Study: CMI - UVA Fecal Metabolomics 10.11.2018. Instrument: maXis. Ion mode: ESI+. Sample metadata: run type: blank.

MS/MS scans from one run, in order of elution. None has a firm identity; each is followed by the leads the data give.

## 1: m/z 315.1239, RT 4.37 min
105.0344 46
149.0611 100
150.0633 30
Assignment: Tentatively Diethylene glycol dibenzoate, O=C(OCCOCCOC(=O)c1ccccc1)c1ccccc1 or a related isomer (C18H18O5, [M+H]+). A better scan would help confirm this. (p = 0.54).
Peak assignments: 149.0611 C9H9O2+ | 105.0344 C7H5O+
Ranked candidates for C18H18O5 [M+H]+: Diethylene glycol dibenzoate, O=C(OCCOCCOC(=O)c1ccccc1)c1ccccc1, p=0.40 | other, p=0.60

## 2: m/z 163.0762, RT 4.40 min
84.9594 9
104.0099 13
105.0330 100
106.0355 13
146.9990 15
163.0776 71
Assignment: Candidate ion formulas, none certain: C10H11O2+ (score 0.55, explains 42%). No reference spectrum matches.

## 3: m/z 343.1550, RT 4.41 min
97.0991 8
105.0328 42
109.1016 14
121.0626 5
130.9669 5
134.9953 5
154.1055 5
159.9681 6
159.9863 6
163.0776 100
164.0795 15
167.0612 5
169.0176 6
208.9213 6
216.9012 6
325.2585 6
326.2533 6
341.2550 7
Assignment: The ion is C20H23O5+. Some main peaks are unassigned, so the spectrum may be mixed.

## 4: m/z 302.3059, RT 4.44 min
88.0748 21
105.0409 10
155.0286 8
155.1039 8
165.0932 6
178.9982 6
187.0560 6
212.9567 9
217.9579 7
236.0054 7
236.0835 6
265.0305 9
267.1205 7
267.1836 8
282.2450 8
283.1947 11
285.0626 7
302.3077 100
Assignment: Best ion formula, uncertain: C18H40NO2+.

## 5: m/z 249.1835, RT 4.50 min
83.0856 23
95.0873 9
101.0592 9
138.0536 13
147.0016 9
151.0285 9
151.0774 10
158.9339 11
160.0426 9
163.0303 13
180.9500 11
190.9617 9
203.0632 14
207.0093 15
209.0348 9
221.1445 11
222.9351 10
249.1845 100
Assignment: Small ions: 83.0856 C6H11+. No formula scored well. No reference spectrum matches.

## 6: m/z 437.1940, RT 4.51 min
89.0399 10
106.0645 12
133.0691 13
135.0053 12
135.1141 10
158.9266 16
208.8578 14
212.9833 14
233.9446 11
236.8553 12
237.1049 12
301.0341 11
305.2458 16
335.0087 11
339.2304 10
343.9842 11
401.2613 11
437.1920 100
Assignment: Best ion formula, uncertain: C24H30NaO6+. A better scan would help confirm this. Some main peaks are unassigned, so the spectrum may be mixed.

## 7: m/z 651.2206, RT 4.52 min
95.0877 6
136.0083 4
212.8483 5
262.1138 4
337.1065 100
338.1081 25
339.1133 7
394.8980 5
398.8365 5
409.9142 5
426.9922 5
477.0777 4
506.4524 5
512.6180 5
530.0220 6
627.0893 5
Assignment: Best ion formula, uncertain: C36H36NaO10+. A better scan would help confirm this. (p = 0.78).
Peak assignments: 477.0777 C23H18NaO10+

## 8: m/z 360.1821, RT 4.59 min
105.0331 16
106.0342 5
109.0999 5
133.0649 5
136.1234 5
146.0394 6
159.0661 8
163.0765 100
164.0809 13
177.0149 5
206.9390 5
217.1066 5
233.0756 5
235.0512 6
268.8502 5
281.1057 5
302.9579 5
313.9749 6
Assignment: Best ion formula, uncertain: C20H26NO5+. (p = 0.80).
Peak assignments: 217.1066 C10H17O5+ | 163.0765 C10H11O2+ | 159.0661 C7H11O4+ | 133.0649 C9H9O+ | 105.0331 C7H5O+

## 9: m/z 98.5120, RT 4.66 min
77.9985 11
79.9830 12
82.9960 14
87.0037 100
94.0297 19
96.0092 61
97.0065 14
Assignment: No formula scored well. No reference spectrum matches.

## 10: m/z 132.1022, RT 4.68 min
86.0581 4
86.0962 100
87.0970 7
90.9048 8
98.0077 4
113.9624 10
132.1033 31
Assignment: Tentatively Leucine, CC(C)CC(N)C(=O)O or a related isomer (C6H13NO2, [M+H]+). Likely class: Carboxylic acids and derivatives. (p = 0.59).
Peak assignments: 132.1033 precursor | 86.0962 C5H12N+
Ranked candidates for C6H13NO2 [M+H]+: Leucine, CC(C)CC(N)C(=O)O, p=0.59 | Isoleucine, CCC(C)C(N)C(=O)O, p=0.06 | other, p=0.35

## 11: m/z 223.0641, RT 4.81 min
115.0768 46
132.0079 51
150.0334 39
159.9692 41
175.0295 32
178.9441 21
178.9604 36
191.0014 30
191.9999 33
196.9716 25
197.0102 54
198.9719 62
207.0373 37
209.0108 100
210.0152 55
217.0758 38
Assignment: Best ion formula, uncertain: C9H19S3+. A better scan would help confirm this. Some main peaks are unassigned, so the spectrum may be mixed.

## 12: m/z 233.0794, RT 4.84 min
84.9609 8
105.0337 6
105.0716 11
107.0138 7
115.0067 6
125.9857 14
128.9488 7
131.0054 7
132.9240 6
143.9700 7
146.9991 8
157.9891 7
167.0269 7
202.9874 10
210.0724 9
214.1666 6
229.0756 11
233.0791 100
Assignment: Best ion formula, uncertain: C11H14NaO4+. A better scan would help confirm this.

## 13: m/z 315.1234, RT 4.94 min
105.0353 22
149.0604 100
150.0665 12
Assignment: C18H19O5+; most likely C18H18O5 as [M+H]+. No structure assigned. A better scan would help confirm this. (p = 0.87).
Peak assignments: 149.0604 C9H9O2+
Ranked candidates for C18H18O5 [M+H]+: Diethylene glycol dibenzoate, O=C(OCCOCCOC(=O)c1ccccc1)c1ccccc1, p=0.35 | other, p=0.65

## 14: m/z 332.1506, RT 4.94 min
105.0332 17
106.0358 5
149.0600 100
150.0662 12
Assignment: The ion is C18H22NO5+. A better scan would help confirm this. (p = 0.92).
Peak assignments: 149.0600 C9H9O2+ | 105.0332 C7H5O+

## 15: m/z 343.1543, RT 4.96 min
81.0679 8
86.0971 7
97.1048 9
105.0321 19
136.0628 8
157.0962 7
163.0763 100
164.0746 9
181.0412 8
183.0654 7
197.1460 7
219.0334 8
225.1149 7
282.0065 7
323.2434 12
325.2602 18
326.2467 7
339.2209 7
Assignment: [M+H]+ of C20H22O5; probably Di(propylene glycol) dibenzoate, CC(COCC(C)OC(=O)c1ccccc1)OC(=O)c1ccccc1 or a near isomer. (p = 0.74).
Peak assignments: 183.0654 C9H11O4+ | 163.0763 C10H11O2+
Ranked candidates for C20H22O5 [M+H]+: Di(propylene glycol) dibenzoate, CC(COCC(C)OC(=O)c1ccccc1)OC(=O)c1ccccc1, p=0.43 | 2-(2-benzoyloxypropoxy)propyl benzoate, CC(COC(=O)c1ccccc1)OCC(C)OC(=O)c1ccccc1, p=0.07 | 3-(3-benzoyloxypropoxy)propyl benzoate, O=C(OCCCOCCCOC(=O)c1ccccc1)c1ccccc1, p=0.06 | other, p=0.44

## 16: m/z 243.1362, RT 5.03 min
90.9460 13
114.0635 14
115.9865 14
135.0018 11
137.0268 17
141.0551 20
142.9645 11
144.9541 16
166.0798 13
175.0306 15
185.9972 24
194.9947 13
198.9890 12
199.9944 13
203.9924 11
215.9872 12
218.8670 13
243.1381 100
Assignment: Best ion formula, uncertain: C14H20NaO2+. Another ion of the same compound would help confirm this. Some main peaks are unassigned, so the spectrum may be mixed.

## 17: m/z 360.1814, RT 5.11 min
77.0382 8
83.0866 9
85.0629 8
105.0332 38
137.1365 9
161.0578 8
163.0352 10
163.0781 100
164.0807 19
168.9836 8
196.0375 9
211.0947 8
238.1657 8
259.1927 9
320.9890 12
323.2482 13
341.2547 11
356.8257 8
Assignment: The ion is C20H26NO5+. Some main peaks are unassigned, so the spectrum may be mixed.

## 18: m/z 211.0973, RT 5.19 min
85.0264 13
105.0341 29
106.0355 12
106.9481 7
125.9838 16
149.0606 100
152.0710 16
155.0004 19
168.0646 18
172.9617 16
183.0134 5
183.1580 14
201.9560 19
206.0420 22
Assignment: [M+H]+ of C11H14O4, probably 2-(2-Hydroxyethoxy)ethyl benzoate, O=C(OCCOCCO)c1ccccc1. Some main peaks are unassigned, so the spectrum may be mixed.

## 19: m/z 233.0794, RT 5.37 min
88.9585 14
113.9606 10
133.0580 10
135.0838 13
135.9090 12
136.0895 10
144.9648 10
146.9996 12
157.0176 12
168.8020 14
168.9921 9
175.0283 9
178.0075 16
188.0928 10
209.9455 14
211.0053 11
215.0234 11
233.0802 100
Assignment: Best ion formula, uncertain: C11H14NaO4+. A better scan would help confirm this. Some main peaks are unassigned, so the spectrum may be mixed.

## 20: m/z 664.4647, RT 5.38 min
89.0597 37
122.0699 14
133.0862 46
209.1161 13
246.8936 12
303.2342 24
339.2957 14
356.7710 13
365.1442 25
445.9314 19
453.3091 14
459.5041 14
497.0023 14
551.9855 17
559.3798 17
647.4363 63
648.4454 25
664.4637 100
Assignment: Best ion formula, uncertain: C34H66NO11+. The call may need more than this one scan.

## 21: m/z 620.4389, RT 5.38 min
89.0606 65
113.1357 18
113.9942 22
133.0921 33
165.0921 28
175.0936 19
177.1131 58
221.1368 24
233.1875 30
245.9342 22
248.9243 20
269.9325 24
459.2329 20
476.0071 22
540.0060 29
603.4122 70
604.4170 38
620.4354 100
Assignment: Mass differences fit NH3 to 603.4122. Small ions: 89.0606 C4H9O2+. No formula scored well. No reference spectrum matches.

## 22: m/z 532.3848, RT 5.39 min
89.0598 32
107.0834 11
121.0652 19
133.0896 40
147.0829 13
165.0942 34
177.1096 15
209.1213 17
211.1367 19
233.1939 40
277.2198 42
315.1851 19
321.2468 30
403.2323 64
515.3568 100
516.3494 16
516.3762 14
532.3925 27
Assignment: Best ion formula, uncertain: C28H54NO8+. (p = 0.81).
Peak assignments: 515.3568 C28H51O8+ | 403.2323 C20H35O8+ | 211.1367 C15H17N+• | 209.1213 C15H15N+• | 121.0652 C8H9O+

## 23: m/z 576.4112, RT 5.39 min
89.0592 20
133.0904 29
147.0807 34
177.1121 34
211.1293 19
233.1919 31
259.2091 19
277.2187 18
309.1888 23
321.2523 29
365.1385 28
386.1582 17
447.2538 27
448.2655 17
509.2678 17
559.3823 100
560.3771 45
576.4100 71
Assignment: Best ion formula, uncertain: C30H58NO9+. The call may need more than this one scan. (p = 0.60).
Peak assignments: 576.4100 precursor | 560.3771 C29H54NO9+ | 559.3823 C30H55O9+ | 277.2187 C18H29O2+ | 233.1919 C16H25O+ | 177.1121 C8H17O4+ | 147.0807 C10H11O+ | 89.0592 C4H9O2+

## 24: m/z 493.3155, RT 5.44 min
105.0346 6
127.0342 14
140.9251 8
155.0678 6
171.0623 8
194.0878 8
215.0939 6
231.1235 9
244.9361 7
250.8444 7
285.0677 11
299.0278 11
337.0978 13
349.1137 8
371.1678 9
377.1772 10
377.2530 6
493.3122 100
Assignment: Best ion formula, uncertain: C26H46NaO7+. Another ion of the same compound would help confirm this.

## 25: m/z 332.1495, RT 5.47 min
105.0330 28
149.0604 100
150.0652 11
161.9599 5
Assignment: Diethylene glycol dibenzoate, O=C(OCCOCCOC(=O)c1ccccc1)c1ccccc1; C18H18O5, [M+NH4]+. No standard was run. Likely class: Benzene and substituted derivatives. A better scan would help confirm this. (p = 0.91).
Peak assignments: 149.0604 C9H9O2+ (piece *CCOC(=O)c1ccccc1) | 105.0330 C7H5O+ benzoyl
Ranked candidates for C18H18O5 [M+NH4]+: Diethylene glycol dibenzoate, O=C(OCCOCCOC(=O)c1ccccc1)c1ccccc1, p=0.91 | other, p=0.09
